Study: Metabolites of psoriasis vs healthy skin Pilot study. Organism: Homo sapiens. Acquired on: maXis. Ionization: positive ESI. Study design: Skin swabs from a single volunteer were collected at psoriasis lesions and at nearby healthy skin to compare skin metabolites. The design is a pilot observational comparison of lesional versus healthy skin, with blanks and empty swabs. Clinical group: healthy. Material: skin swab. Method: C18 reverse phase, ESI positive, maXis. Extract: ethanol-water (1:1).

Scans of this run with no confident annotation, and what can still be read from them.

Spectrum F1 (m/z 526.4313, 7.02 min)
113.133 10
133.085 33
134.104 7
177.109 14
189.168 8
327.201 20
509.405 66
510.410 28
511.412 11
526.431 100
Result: Best ion formula, uncertain: C27H60NO8+. This spectrum alone may not be enough to confirm it. (p = 0.51).
Fragment ions: 113.133 = C8H17+ | 327.201 = C14H31O8+ | 509.405 = C27H57O8+ (loss of NH3) | 526.431 = C27H60NO8+ (precursor)

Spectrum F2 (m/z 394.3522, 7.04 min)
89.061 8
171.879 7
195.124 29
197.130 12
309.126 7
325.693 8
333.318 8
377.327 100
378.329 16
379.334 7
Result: Best ion formula, uncertain: C21H48NO5+. A better scan would help confirm this. (p = 0.80).
Chance of each structure for C21H44O5 [M+NH4]+: 2-[2-[2-(2-tridecoxyethoxy)ethoxy]ethoxy]ethanol, CCCCCCCCCCCCCOCCOCCOCCOCCO (25%) | 2-[2-[2-[2-(11-methyldodecoxy)ethoxy]ethoxy]ethoxy]ethanol, CC(C)CCCCCCCCCCOCCOCCOCCOCCO (5%) | not listed (70%)
Fragment ions: 377.327 = C21H45O5+ (loss of NH3)

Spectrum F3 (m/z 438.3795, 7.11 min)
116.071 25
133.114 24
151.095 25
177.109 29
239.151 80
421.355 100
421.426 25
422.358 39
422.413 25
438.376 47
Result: Composition C23H52NO6+; not identified further. A better scan would help confirm this.

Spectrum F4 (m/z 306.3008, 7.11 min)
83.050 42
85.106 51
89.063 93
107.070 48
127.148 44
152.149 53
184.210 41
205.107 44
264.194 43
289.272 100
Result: Low-mass fragments fit 107.070 C4H11O3+. No formula scored well. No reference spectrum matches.

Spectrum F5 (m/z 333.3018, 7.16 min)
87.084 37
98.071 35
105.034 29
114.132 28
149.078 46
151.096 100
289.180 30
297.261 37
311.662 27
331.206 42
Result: Best ion formula, uncertain: C19H41O4+. A better scan would help confirm this. Some main peaks are unassigned, so the spectrum may be mixed.

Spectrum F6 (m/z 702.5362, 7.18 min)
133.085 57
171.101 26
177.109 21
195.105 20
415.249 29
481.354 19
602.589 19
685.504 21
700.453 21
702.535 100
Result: Best ion formula, uncertain: C35H76NO12+. This spectrum alone may not be enough to confirm it.

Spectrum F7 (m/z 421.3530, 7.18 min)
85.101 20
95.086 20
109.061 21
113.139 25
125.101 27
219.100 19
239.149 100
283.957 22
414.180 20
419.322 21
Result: Best ion formula, uncertain: C23H49O6+. Some main peaks are unassigned, so the spectrum may be mixed.

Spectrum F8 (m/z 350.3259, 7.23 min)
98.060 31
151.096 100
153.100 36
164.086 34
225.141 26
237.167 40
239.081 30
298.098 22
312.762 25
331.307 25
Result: Best ion formula, uncertain: C19H44NO4+. A better scan would help confirm this. Some main peaks are unassigned, so the spectrum may be mixed.

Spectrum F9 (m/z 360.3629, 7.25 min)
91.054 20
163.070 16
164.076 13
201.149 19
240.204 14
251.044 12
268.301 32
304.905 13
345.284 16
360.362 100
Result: Composition C25H46N+; not identified further.

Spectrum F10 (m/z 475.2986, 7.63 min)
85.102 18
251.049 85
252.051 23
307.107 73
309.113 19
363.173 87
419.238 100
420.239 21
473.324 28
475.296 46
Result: Best ion formula, uncertain: C28H44O4P+. A better scan would help confirm this.

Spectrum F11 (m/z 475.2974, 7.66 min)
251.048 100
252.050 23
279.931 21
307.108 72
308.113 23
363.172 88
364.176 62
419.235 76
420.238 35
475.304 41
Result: Likely formula C28H43O4P ([M+H]+, ion C28H44O4P+).

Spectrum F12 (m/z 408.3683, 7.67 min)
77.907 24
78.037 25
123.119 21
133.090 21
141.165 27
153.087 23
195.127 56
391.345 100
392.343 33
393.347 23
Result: Best ion formula, uncertain: C22H50NO5+. A better scan would help confirm this. Some main peaks are unassigned, so the spectrum may be mixed.

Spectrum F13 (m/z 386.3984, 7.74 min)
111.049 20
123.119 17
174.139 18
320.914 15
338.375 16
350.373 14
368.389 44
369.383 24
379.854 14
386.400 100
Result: Best ion formula, uncertain: C24H52NO2+. A better scan would help confirm this.

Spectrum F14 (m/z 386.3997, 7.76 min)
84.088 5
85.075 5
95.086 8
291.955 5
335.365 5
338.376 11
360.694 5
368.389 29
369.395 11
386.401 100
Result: Composition C24H52NO2+; not identified further.

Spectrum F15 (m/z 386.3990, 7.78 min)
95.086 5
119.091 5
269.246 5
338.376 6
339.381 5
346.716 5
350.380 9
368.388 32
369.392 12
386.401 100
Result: Best ion formula, uncertain: C24H52NO2+.
